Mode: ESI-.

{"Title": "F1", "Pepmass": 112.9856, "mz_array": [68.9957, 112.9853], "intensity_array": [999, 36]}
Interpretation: Tentatively Trifluoroacetic acid, O=C(O)C(F)(F)F or a related isomer (C2HF3O2, [M-H]-). Class: Carboxylic acids and derivatives. RT = 334 s Energy setting: 57.
Chance of each structure for C2HF3O2 [M-H]-: 0.49 Trifluoroacetic acid, O=C(O)C(F)(F)F; 0.51 none of these
Peak assignments: 112.9853: C2F3O2- precursor; 68.9957: CF3- (CO2 lost)

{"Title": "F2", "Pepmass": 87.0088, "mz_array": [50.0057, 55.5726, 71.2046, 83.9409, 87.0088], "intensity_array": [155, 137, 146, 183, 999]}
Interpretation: The ion is C3H3O3-. A better scan would help confirm this. RT = 334 s Energy setting: 57.

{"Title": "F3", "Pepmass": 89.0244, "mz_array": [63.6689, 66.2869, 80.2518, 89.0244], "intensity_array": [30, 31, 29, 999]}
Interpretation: The ion is C3H5O3-. A better scan would help confirm this. RT = 331 s Energy setting: 57.

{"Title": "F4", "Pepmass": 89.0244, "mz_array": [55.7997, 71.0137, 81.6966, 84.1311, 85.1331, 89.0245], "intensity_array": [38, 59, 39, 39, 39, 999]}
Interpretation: The ion is C3H5O3-. A better scan would help confirm this. RT = 336 s Energy setting: 57.

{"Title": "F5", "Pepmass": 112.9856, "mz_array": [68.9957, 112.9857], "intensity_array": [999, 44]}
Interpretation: Likely Trifluoroacetic acid, O=C(O)C(F)(F)F (C2HF3O2, [M-H]-). Class: Carboxylic acids and derivatives. A better scan would help confirm this. RT = 330 s Energy setting: 57.
Chance of each structure for C2HF3O2 [M-H]-: 0.77 Trifluoroacetic acid, O=C(O)C(F)(F)F; 0.23 none of these
Peak assignments: 112.9857: C2F3O2- precursor; 68.9957: CF3- (CO2 lost)

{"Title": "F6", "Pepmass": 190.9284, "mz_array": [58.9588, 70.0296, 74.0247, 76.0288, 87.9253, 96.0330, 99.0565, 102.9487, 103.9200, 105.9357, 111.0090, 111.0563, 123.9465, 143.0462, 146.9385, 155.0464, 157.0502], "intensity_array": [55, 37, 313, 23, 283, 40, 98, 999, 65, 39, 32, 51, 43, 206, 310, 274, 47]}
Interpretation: Probably not a sample metabolite as such: iron adduct ion, FeC3H3O6-. RT = 327 s Energy setting: 57.

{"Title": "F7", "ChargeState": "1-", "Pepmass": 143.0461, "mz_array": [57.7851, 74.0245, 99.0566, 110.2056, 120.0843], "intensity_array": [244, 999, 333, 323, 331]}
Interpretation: Likely formula C5H8N2O3 ([M-H]-, ion C5H7N2O3-). RT = 329 s Energy setting: 57.
Chance of each structure for C5H8N2O3 [M-H]-: 0.08 6-oxo-1,3-diazinane-4-carboxylic acid, O=C1CC(C(=O)O)NCN1; 0.06 NC=CC(=O)NCC(=O)O (in silico); 0.05 6-oxopiperazine-2-carboxylic acid, O=C1CNCC(C(=O)O)N1; 0.81 none of these
Peak assignments: 99.0566: C4H7N2O- (CO2 lost); 74.0245: C2H4NO2- (C3H3NO lost)

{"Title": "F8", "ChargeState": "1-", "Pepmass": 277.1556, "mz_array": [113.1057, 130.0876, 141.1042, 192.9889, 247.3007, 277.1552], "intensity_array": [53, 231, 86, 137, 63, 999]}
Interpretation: Tentatively Phenylalanylisoleucine, CCC(C)C(NC(=O)C(N)Cc1ccccc1)C(=O)O or a related isomer (C15H22N2O3, [M-H]-). RT = 340 s Energy setting: 57.
Chance of each structure for C15H22N2O3 [M-H]-: 0.39 Phenylalanylisoleucine, CCC(C)C(NC(=O)C(N)Cc1ccccc1)C(=O)O; 0.13 H-Phe-Leu-OH, CC(C)CC(NC(=O)C(N)Cc1ccccc1)C(=O)O; 0.48 none of these
Peak assignments: 277.1552: C15H21N2O3- precursor; 141.1042: C7H13N2O-; 130.0876: C6H12NO2-

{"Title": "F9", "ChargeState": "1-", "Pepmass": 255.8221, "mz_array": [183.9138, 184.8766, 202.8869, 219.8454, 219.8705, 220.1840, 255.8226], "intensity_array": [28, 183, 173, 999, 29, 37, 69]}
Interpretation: Reads as inorganic or metal-containing ion. RT = 342 s Energy setting: 57.

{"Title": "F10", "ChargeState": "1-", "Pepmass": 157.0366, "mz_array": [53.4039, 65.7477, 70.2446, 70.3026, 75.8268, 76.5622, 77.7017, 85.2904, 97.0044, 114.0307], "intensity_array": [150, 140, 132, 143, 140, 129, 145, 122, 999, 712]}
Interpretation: [M-H]- of C4H6N4O3: Allantoin, NC(=O)NC1N=C(O)N=C1O. Class: Azoles. RT = 343 s Energy setting: 57.
Chance of each structure for C4H6N4O3 [M-H]-: 0.96 Allantoin, NC(=O)NC1N=C(O)N=C1O; 0.04 none of these
Peak assignments: 114.0307: C3H4N3O2- (HNCO lost); 97.0044: C3HN2O2- (CH4N2O lost)

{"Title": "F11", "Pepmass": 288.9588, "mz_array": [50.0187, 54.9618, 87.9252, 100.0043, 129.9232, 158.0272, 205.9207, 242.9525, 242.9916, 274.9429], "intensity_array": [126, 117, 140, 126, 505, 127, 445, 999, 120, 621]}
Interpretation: Reads as inorganic or metal-containing ion. RT = 328 s Energy setting: 57.

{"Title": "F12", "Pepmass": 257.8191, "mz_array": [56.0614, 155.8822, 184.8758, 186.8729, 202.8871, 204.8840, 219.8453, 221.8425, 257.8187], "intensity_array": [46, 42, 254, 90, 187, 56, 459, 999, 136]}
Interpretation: Reads as inorganic or metal-containing ion. RT = 330 s Energy setting: 57.

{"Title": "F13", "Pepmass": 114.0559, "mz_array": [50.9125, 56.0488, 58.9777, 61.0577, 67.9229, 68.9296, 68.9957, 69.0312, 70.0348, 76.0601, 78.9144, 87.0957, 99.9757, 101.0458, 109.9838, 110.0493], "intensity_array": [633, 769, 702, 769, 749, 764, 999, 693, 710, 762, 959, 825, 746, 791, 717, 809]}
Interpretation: Best ion formula, uncertain: C5H8NO2-. Some main peaks are unassigned, so the spectrum may be mixed. RT = 343 s Energy setting: 57.

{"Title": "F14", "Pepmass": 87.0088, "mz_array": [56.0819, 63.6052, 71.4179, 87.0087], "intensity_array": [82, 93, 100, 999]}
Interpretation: The ion is C3H3O3-. A better scan would help confirm this. RT = 330 s Energy setting: 57.

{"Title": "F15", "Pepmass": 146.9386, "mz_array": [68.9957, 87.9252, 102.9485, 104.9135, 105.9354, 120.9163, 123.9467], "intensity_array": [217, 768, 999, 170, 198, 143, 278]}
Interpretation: Reads as inorganic or metal-containing ion. RT = 342 s Energy setting: 57.

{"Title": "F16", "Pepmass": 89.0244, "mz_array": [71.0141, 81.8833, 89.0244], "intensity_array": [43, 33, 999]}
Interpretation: Likely formula C3H6O3 ([M-H]-, ion C3H5O3-). A better scan would help confirm this. RT = 340 s Energy setting: 57.
Chance of each structure for C3H6O3 [M-H]-: 0.26 Dihydroxyacetone, O=C(CO)CO; 0.08 Glyceraldehyde, O=CC(O)CO; 0.06 prop-2-ene-1,1,2-triol, C=C(O)C(O)O; 0.06 Methoxyacetic acid, COCC(=O)O; 0.54 none of these
Peak assignments: 89.0244: C3H5O3- precursor; 71.0141: C3H3O2- (H2O lost)

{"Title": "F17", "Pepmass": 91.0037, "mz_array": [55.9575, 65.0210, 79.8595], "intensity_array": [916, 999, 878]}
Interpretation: Best ion formula, uncertain: C2H3O4-. A better scan would help confirm this. Some main peaks are unassigned, so the spectrum may be mixed. RT = 329 s Energy setting: 57.

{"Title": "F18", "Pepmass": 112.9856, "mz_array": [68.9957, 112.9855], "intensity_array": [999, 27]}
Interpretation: [M-H]- of C2HF3O2; best candidate, uncertain: Trifluoroacetic acid, O=C(O)C(F)(F)F. Class: Carboxylic acids and derivatives. A better scan would help confirm this. RT = 339 s Energy setting: 57.
Chance of each structure for C2HF3O2 [M-H]-: 0.51 Trifluoroacetic acid, O=C(O)C(F)(F)F; 0.08 2,2-difluoro-2-hydroxyacetyl fluoride, O=C(F)C(O)(F)F; 0.03 3,3,4-trifluorodioxetane, FC1OOC1(F)F; 0.38 none of these
Peak assignments: 112.9855: C2F3O2- precursor; 68.9957: CF3- (CO2 lost)

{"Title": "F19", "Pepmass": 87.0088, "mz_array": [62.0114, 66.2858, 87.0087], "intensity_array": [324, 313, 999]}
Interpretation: The ion is C3H3O3-. A better scan would help confirm this. RT = 343 s Energy setting: 57.

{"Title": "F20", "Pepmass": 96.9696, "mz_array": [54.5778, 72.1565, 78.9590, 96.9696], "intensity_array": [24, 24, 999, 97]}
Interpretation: The ion is H2O4P-. May be an in-source fragment. RT = 339 s Energy setting: 57.
Peak assignments: 96.9696: H2O4P- precursor; 78.9590: O3P- (H2O lost)

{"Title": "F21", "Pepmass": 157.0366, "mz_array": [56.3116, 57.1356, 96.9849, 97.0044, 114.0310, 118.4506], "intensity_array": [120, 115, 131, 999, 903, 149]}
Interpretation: [M-H]- of C4H6N4O3; best candidate, uncertain: Allantoin, NC(=O)NC1N=C(O)N=C1O. RT = 335 s Energy setting: 57.
Chance of each structure for C4H6N4O3 [M-H]-: 0.68 Allantoin, NC(=O)NC1N=C(O)N=C1O; 0.04 allantonin, NC(=O)Nc1[nH]c(=O)[nH]c1O; 0.28 none of these
Peak assignments: 114.0310: C3H4N3O2- (HNCO lost); 97.0044: C3HN2O2- (CH4N2O lost)

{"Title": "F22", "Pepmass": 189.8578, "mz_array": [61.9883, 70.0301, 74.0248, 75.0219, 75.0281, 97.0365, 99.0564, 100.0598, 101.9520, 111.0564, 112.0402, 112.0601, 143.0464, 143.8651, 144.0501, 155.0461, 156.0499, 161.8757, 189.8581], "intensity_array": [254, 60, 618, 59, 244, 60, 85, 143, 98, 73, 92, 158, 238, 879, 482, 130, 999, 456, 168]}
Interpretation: Unknown. The spectrum may be mixed. RT = 329 s Energy setting: 57.

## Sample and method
Organism: Homo sapiens; Rickettsia parkeri
MS platform: Thermo Q Exactive HF hybrid Orbitrap
Treatment: Rickettsia parkeri infection
Time: 4 days
Material: A549 cells
Strain: A549
This injection: genotype: Rickettsia parkeri & human
Project: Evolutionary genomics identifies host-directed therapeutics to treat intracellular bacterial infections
